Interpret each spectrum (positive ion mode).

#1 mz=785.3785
Vs > 60 %: 657.3204 [C27H45N8O11+]
S 25–60 %: 487.2512
M 5–25 %: 297.1921,325.1501,325.1870,382.1720,399.1984,467.2612,495.2561,582.2880,605.3024,623.3143,658.3237
W ≤ 5 %: 171.0763,212.1031,453.2086,468.2650,496.2595,510.2303,595.3199,639.3109,785.3806 [C32H53N10O13+ precursor]
Interpretation: Tentative composition C32H53N10O13+. (p = 0.75). Retention time: 1.6 min.

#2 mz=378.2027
Vs > 60 %: 279.1339 [C14H19N2O4+ (loss of C5H9NO)]
M 5–25 %: 169.1336 [C9H17N2O+],197.1284 [C10H17N2O2+],280.1375,378.2021 [C19H28N3O5+ precursor]
W ≤ 5 %: 116.0706,120.0808,129.1022,136.0757,158.0966,165.0547,182.0811,198.1318,199.1804,215.1393,233.1286,265.1401,297.0533,303.1777,315.0638
Interpretation: Tentatively Val-Pro-Tyr, CC(C)C(N)C(=O)N1CCCC1C(=O)NC(Cc1ccc(O)cc1)C(=O)O or a related isomer (C19H27N3O5, [M+H]+). (p = 0.63). Retention time: 1.7 min.
Candidates for C19H27N3O5 [M+H]+, with the chance of each: 0.63 Val-Pro-Tyr, CC(C)C(N)C(=O)N1CCCC1C(=O)NC(Cc1ccc(O)cc1)C(=O)O | 0.37 other

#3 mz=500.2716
Vs > 60 %: 129.1022
S 25–60 %: 500.2733 [C22H38N5O8+ precursor]
M 5–25 %: 240.1345 [C11H18N3O3+],260.1970 [C12H26N3O3+],345.1768 [C14H25N4O6+],371.2411,387.1857,482.2618 [C22H36N5O7+ (loss of H2O)]
W ≤ 5 %: 110.0714,116.0705,130.0863,130.1056,143.1180,147.1129,171.0763,175.1191,197.1283,243.1705,351.1661,369.1765 [C16H25N4O6+],399.2353,454.2648
Interpretation: Tentative composition C22H38N5O8+. (p = 0.53). Retention time: 1.7 min.

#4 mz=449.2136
Vs > 60 %: 449.2141 [C20H29N6O6+ precursor]
S 25–60 %: 104.0529,129.1022,141.1022 [C7H13N2O+],169.0972 [C8H13N2O2+],405.2245 [C19H29N6O4+ (loss of CO2)]
M 5–25 %: 110.0712 [C5H8N3+],116.0705 [C5H10NO2+],120.0808,136.0758 [C8H10NO+],140.0704 [C7H10NO2+],148.0604 [C5H10NO4+],169.1337 [C9H17N2O+],173.0920 [C7H13N2O3+],183.1243 [C8H15N4O+],197.1288 [C10H17N2O2+],249.1235 [C13H17N2O3+],258.1563 [C10H20N5O3+],268.1655 [C13H22N3O3+],279.1010,302.1456 [C11H20N5O5+],388.1976 [C19H26N5O4+ (loss of CH3NO2)]
Interpretation: Tentative composition C20H29N6O6+. (p = 0.52). Retention time: 1.7 min.

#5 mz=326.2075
Vs > 60 %: 229.1547 [C11H21N2O3+ (loss of C5H7NO)]
S 25–60 %: 183.1491 [C10H19N2O+],326.2074 [C16H28N3O4+ precursor]
M 5–25 %: 126.0549 [C6H8NO2+],136.0757 [C8H10NO+],195.1127 [C10H15N2O2+],211.1440 [C11H19N2O2+],230.1583
W ≤ 5 %: 116.0705 [C5H10NO2+],167.1179,181.0972,184.1525,209.0921,213.1233,221.0920,299.1390
Interpretation: Tentatively Pro-Pro-Ile, CCC(C)C(NC(=O)C1CCCN1C(=O)C1CCCN1)C(=O)O or a related isomer (C16H27N3O4, [M+H]+). Class: Polypeptides. (p = 0.51). Retention time: 1.8 min.
Candidates for C16H27N3O4 [M+H]+, with the chance of each: 0.20 Pro-Ile-Pro, CCC(C)C(NC(=O)C1CCCN1)C(=O)N1CCCC1C(=O)O | 0.11 Pro-Pro-Ile, CCC(C)C(NC(=O)C1CCCN1C(=O)C1CCCN1)C(=O)O | 0.08 Pro-Leu-Pro, CC(C)CC(NC(=O)C1CCCN1)C(=O)N1CCCC1C(=O)O | 0.05 Pro-Pro-Leu, CC(C)CC(NC(=O)C1CCCN1C(=O)C1CCCN1)C(=O)O | 0.56 other

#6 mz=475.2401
Vs > 60 %: 201.1233 [C9H17N2O3+],245.0769 [C9H13N2O6+],247.1289 [C10H19N2O5+]
S 25–60 %: 215.1028 [C9H15N2O4+],229.1184 [C10H17N2O4+],316.1504 [C13H22N3O6+],344.1451 [C14H22N3O7+]
M 5–25 %: 102.0550 [C4H8NO2+],129.1022,132.1019 [C6H14NO2+],213.1234 [C10H17N2O3+],217.0820 [C8H13N2O5+],227.1028 [C10H15N2O4+],243.1340 [C11H19N2O4+],248.1326,294.1449 [C14H20N3O4+],312.1552 [C14H22N3O5+],340.1503 [C15H22N3O6+],358.1609 [C15H24N3O7+],362.1560 [C14H24N3O8+],376.1716 [C15H26N3O8+ (loss of C5H9NO)],475.2413 [C20H35N4O9+ precursor]
Interpretation: Ion C20H35N4O9+, likely [M+H]+ of C20H34N4O9; structure open. A better scan would help confirm this. (p = 0.88). Retention time: 1.8 min.

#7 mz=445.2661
Vs > 60 %: 199.1804 [C11H23N2O+],201.0869 [C8H13N2O4+],245.1132 [C10H17N2O5+]
S 25–60 %: 129.1022,227.1755 [C12H23N2O2+]
M 5–25 %: 101.0710 [C4H9N2O+],116.0706 [C5H10NO2+],157.0975 [C7H13N2O2+],173.1284 [C8H17N2O2+],185.1648 [C10H21N2O+],200.1839,201.1232 [C9H17N2O3+],213.1597 [C11H21N2O2+],215.1393 [C10H19N2O3+],219.0977 [C8H15N2O5+],227.1028 [C10H15N2O4+],229.1546 [C11H21N2O3+],233.1135 [C9H17N2O5+],243.1341 [C11H19N2O4+],246.1171
W ≤ 5 %: 147.1129 [C6H15N2O2+],348.1906
Interpretation: Tentative composition C20H37N4O7+. A better scan would help confirm this. (p = 0.81). Retention time: 1.8 min.

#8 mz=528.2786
Vs > 60 %: 528.2777 [C22H38N7O8+ precursor]
S 25–60 %: 415.1937 [C16H27N6O7+]
M 5–25 %: 187.1077 [C8H15N2O3+],229.1547 [C11H21N2O3+],271.1765 [C12H23N4O3+],357.1770 [C15H25N4O6+],358.1801,380.1565 [C16H22N5O6+]
W ≤ 5 %: 110.0713 [C5H8N3+],115.0865 [C5H11N2O+],129.1022,171.0765 [C7H11N2O3+],175.1190 [C6H15N4O2+],183.1492 [C10H19N2O+],188.1113,213.0868 [C9H13N2O4+],241.0817 [C10H13N2O5+],244.1295 [C10H18N3O4+],288.2032 [C12H26N5O3+],368.2283,397.1841 [C16H25N6O6+],416.1961
Interpretation: Tentative composition C22H38N7O8+. (p = 0.89). Retention time: 1.8 min.

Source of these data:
Organism: Bacillus sp. OK077
Acquired on: Q Exactive
Study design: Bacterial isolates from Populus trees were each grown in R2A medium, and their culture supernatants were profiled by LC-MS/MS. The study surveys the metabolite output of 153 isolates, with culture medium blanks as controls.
Material: culture supernatant
Extract: methanol-water (1:1)
Medium: R2A
Method: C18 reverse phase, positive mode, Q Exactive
Strain: Bacillus sp. OK077
Project: Populus trees 153 microbial isolates
